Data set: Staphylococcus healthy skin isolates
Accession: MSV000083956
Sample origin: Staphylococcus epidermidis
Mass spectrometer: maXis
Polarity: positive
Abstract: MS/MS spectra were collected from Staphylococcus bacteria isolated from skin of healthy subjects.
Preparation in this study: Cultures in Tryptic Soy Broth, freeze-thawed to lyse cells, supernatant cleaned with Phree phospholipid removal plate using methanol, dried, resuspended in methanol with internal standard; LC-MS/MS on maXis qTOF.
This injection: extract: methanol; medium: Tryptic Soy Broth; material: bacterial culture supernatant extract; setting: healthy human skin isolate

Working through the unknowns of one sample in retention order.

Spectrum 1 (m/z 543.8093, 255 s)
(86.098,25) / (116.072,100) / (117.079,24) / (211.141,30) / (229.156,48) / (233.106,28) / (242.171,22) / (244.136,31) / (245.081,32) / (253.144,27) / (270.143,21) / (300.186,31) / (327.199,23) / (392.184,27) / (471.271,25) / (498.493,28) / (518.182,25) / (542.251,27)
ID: By mass alone: 116.072 C5H10NO2+, 86.098 C5H12N+. No confident formula. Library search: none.

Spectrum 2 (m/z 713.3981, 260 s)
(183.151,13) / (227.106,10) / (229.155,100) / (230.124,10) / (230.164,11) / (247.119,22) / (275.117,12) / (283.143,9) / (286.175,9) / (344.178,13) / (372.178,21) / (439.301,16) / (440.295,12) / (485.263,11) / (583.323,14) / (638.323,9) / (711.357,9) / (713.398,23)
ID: No confident formula. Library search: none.

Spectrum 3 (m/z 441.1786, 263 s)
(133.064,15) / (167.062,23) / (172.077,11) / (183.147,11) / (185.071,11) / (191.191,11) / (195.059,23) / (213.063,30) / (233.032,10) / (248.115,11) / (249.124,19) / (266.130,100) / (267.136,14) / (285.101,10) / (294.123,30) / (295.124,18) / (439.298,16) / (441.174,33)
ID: Precursor loses C6H10O4 to 295.124. No confident formula. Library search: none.

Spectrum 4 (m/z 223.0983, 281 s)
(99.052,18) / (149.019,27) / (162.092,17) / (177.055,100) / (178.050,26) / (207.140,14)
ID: Ion formula probably C12H15O4+. This scan alone may not settle the call.

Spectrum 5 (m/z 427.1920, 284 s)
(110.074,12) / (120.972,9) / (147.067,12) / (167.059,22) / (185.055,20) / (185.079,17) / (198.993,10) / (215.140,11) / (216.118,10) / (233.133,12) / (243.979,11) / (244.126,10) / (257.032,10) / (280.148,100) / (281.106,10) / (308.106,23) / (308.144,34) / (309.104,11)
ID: Ion formula probably C22H27N4O5+. This scan alone may not settle the call. (p = 0.72)

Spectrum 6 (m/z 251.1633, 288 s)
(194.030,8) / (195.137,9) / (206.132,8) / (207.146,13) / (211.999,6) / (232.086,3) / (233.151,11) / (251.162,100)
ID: Precursor loses H2O to 233.151. Ion formula probably C15H23O3+.

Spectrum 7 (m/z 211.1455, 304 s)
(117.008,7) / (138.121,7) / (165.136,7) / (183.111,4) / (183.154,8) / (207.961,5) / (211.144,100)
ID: Ion formula probably C11H19N2O2+. This scan alone may not settle the call.

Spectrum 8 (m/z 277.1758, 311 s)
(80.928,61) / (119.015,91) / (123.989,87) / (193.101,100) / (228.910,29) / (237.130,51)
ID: The ion is C15H26NaO3+. Another ion of the same compound would help confirm this.

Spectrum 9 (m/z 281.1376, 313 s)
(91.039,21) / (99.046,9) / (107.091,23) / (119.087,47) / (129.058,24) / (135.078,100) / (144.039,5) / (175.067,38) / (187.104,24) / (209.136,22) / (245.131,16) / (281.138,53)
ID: Precursor loses C6H10O5 to 119.087. The ion is C15H21O5+. This scan alone may not settle the call. Much of the strong signal is not assigned to this ion.

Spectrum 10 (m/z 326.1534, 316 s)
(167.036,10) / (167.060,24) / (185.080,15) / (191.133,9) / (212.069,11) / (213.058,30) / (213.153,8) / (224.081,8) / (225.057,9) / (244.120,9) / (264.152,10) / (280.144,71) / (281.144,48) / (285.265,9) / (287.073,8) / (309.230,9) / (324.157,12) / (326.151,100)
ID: Candidate ion formulas, none certain: C15H24N3O3S+, score 0.21. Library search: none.

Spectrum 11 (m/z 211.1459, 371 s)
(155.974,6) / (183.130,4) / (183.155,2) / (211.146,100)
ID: The ion is C11H19N2O2+. This scan alone may not settle the call.

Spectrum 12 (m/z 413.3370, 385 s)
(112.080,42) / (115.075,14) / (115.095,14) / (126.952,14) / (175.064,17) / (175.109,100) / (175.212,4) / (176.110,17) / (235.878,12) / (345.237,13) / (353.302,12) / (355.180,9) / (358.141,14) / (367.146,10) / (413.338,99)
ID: The ion is C23H45N2O4+. This scan alone may not settle the call.

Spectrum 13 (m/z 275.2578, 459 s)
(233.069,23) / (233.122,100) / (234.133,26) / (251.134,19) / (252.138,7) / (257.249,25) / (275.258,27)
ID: Precursor loses H2O to 257.249. Ion formula probably C16H35O3+. Another ion of the same compound would help confirm this. Much of the strong signal is not assigned to this ion.

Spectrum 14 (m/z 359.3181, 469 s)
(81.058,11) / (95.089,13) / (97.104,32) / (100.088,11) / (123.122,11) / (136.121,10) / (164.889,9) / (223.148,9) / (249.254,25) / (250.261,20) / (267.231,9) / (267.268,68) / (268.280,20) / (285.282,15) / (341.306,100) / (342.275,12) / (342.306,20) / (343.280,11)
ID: Precursor loses H2O to 341.306. Likely formula C21H42O4 ([M+H]+, ion C21H43O4+). (p = 0.87)

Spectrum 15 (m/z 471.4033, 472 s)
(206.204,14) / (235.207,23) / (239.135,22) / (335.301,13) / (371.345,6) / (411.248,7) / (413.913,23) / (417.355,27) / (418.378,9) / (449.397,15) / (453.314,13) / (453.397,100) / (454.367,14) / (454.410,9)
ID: Precursor loses H2O to 453.397. Candidate ion formulas, none certain: C28H55O5+, score 0.34. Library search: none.

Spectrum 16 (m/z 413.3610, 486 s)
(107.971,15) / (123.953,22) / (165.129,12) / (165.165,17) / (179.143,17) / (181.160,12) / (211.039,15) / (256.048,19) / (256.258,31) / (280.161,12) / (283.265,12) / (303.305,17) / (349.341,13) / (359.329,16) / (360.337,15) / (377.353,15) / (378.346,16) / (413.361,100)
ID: Precursor loses 3 H2O to 359.329. By mass alone: 165.165 C12H21+. No confident formula. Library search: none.

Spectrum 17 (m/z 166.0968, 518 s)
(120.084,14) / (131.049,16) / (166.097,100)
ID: Ion formula probably C8H12N3O+. This scan alone may not settle the call.

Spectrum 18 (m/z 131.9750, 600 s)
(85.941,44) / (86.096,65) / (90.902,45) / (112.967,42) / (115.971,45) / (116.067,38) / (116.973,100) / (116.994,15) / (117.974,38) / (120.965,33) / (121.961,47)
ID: Reads as inorganic or metal-containing ion. This scan alone may not settle the call. (p = 0.59)

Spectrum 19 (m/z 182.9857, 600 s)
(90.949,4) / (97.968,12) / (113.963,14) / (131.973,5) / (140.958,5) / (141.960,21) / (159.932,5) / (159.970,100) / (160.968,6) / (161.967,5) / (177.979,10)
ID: Reads as inorganic or metal-containing ion. (p = 0.80)
